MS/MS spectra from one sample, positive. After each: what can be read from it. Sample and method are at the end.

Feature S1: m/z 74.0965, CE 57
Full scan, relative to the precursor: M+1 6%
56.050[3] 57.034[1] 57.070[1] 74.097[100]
Tentative composition C4H12N+. RT 8.1 min.

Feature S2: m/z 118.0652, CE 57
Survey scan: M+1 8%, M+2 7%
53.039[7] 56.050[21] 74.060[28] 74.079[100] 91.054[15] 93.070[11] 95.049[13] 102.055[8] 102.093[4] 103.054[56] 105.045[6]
Ion formula C8H8N+; adduct and structure open. This scan alone may not settle the call. RT 8.1 min.

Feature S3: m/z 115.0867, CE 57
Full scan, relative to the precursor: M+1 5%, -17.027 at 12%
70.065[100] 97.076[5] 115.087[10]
Ion formula C5H11N2O+; adduct and structure open. Estimated probability 1.00. RT 8.1 min.
Peaks:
- 115.087 C5H11N2O+ precursor
- 97.076 C5H9N2+ loss of H2O
- 70.065 C4H8N+ loss of CH3NO
Chance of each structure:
- Ornithine, NCCCC(N)C(=O)O as [M+H-H2O]+: 0.30
- prolinamide, NC(=O)C1CCCN1 as [M+H]+: 0.06
- 3-aminopiperidin-2-one, NC1CCCNC1=O as [M+H]+: 0.03
- something else: 0.61

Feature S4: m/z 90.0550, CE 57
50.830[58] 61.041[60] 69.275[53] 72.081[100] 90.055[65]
Ion formula C3H8NO2+; adduct and structure open. This scan alone may not settle the call. Much of the strong signal is not assigned to this ion. RT 8.1 min.

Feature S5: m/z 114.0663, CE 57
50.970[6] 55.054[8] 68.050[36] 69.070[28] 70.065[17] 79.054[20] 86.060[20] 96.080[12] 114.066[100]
Ion C4H8N3O+, likely [M+H]+ of C4H7N3O; structure open. The spectrum may be mixed. RT 8.1 min.

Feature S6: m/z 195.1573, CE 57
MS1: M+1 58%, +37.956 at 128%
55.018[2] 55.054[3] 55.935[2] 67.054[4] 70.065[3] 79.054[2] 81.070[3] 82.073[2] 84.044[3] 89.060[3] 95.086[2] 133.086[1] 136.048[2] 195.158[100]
Ion C12H20NO+, likely [M+H]+ of C12H19NO; structure open. What was isolated is the M+1 isotope of that ion. Estimated probability 0.80. RT 8.2 min.

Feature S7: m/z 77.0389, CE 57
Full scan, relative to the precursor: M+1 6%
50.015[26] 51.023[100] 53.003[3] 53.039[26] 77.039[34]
Ion formula C6H5+; adduct and structure open. May be an in-source fragment. Estimated probability 0.91. RT 8.2 min.
Peaks:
- 77.039 C6H5+ precursor
- 51.023 C4H3+ loss of C2H2
- 50.015 C4H2+•

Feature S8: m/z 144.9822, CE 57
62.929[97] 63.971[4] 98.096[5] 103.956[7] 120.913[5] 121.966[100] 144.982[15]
Reads as inorganic or metal-containing ion. Estimated probability 0.80. RT 8.2 min.

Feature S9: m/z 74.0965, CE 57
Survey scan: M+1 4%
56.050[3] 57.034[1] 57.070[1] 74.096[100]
Tentative composition C4H12N+. RT 8.2 min.

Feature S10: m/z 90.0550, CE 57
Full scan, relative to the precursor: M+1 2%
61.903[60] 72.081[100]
Tentative composition C3H8NO2+. Much of the strong signal is not assigned to this ion. RT 8.2 min.

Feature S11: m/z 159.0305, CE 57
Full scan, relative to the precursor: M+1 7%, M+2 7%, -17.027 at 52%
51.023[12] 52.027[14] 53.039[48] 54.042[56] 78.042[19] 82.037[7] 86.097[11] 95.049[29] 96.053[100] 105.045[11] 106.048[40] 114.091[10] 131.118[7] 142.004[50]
Ion formula C6H8NO2S+; adduct and structure open. What was isolated is the M+1 isotope of that ion. RT 8.2 min.

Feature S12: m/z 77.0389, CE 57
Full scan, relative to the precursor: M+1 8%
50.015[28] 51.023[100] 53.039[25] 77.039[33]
Tentative composition C6H5+. May be an in-source fragment. Estimated probability 0.67. RT 8.2 min.
Peaks:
- 77.039 C6H5+ precursor
- 51.023 C4H3+ loss of C2H2
- 50.015 C4H2+•

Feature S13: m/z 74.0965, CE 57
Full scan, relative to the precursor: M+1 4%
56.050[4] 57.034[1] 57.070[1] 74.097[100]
Tentative composition C4H12N+. RT 8.3 min.

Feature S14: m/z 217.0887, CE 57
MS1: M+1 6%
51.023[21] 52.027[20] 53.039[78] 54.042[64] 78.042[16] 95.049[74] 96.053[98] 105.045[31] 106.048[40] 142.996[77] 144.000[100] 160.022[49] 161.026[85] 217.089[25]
Likely magnesium adduct ion: MgC4H16N3O4Na+. Estimated probability 0.55. RT 8.3 min.

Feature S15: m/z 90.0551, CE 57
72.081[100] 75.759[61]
Ion formula C3H8NO2+; adduct and structure open. This scan alone may not settle the call. Much of the strong signal is not assigned to this ion. RT 8.3 min.

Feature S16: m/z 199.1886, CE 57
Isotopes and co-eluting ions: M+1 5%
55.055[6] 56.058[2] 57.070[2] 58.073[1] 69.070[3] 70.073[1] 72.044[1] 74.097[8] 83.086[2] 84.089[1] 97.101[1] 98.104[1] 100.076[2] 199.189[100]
Small ions: 74.097 C4H12N+. RT 8.3 min.

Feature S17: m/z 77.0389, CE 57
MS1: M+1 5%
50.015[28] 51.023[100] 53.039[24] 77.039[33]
Tentative composition C6H5+. May be an in-source fragment. Estimated probability 0.67. RT 8.3 min.
Peaks:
- 77.039 C6H5+ precursor
- 51.023 C4H3+ loss of C2H2
- 50.015 C4H2+•

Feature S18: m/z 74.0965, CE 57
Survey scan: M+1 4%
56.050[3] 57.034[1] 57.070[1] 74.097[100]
Tentative composition C4H12N+. RT 8.3 min.

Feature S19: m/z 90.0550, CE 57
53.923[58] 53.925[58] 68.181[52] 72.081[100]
Ion formula C3H8NO2+; adduct and structure open. Much of the strong signal is not assigned to this ion. RT 8.4 min.

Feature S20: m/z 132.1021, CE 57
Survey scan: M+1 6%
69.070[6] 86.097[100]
Ion C6H14NO2+, likely [M+H]+ of C6H13NO2; structure open. Class: Carboxylic acids and derivatives. Estimated probability 0.78. RT 8.4 min.
Peaks:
- 86.097 C5H12N+ loss of CH2O2
- 69.070 C5H9+ loss of CH5NO2
Chance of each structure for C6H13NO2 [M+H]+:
- Leucine, CC(C)CC(N)C(=O)O: 0.36
- Isoleucine, CCC(C)C(N)C(=O)O: 0.08
- Norleucine, CCCCC(N)C(=O)O: 0.03
- something else: 0.53

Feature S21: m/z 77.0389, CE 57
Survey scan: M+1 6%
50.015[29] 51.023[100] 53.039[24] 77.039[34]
Ion formula C6H5+; adduct and structure open. May be an in-source fragment. Estimated probability 0.91. RT 8.4 min.
Peaks:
- 77.039 C6H5+ precursor
- 51.023 C4H3+ loss of C2H2
- 50.015 C4H2+•

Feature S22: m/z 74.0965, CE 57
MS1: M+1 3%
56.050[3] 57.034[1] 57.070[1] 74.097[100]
Tentative composition C4H12N+. RT 8.4 min.

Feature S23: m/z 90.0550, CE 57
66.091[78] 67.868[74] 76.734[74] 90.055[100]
Tentative composition C3H8NO2+. This scan alone may not settle the call. Much of the strong signal is not assigned to this ion. RT 8.5 min.

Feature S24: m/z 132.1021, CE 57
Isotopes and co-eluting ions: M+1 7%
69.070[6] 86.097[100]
[M+H]+ of C6H13NO2; a weak lead is Isoleucine, CCC(C)C(N)C(=O)O or something close to it. Class: Carboxylic acids and derivatives. Estimated probability 0.53. RT 8.5 min.
Peaks:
- 86.097 C5H12N+ loss of CH2O2
- 69.070 C5H9+ loss of CH5NO2
Chance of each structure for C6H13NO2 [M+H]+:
- Isoleucine, CCC(C)C(N)C(=O)O: 0.53
- Leucine, CC(C)CC(N)C(=O)O: 0.09
- Norleucine, CCCCC(N)C(=O)O: 0.03
- something else: 0.35

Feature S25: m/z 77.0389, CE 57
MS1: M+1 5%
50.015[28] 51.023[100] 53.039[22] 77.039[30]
Ion formula C6H5+; adduct and structure open. May be an in-source fragment. Estimated probability 0.91. RT 8.5 min.
Peaks:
- 77.039 C6H5+ precursor
- 51.023 C4H3+ loss of C2H2
- 50.015 C4H2+•

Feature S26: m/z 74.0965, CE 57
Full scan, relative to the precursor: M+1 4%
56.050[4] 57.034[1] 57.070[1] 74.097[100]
Tentative composition C4H12N+. RT 8.5 min.

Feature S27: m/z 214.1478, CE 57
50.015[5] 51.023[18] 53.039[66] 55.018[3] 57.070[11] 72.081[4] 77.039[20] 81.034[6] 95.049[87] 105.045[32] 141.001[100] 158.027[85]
No annotation. The spectrum may be mixed. RT 8.5 min.

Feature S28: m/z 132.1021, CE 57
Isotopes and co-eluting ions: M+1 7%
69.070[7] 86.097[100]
[M+H]+ of C6H13NO2; a weak lead is Isoleucine, CCC(C)C(N)C(=O)O or something close to it. Class: Carboxylic acids and derivatives. Estimated probability 0.53. RT 8.5 min.
Peaks:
- 86.097 C5H12N+ loss of CH2O2
- 69.070 C5H9+ loss of CH5NO2
Chance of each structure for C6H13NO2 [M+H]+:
- Isoleucine, CCC(C)C(N)C(=O)O: 0.53
- Leucine, CC(C)CC(N)C(=O)O: 0.09
- Norleucine, CCCCC(N)C(=O)O: 0.03
- something else: 0.35

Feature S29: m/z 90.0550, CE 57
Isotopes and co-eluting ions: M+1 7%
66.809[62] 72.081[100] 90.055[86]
Ion formula C3H8NO2+; adduct and structure open. This scan alone may not settle the call. RT 8.6 min.

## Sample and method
Source given for the study: Eggerthella lenta
Instrument: Thermo Q Exactive HF hybrid Orbitrap
This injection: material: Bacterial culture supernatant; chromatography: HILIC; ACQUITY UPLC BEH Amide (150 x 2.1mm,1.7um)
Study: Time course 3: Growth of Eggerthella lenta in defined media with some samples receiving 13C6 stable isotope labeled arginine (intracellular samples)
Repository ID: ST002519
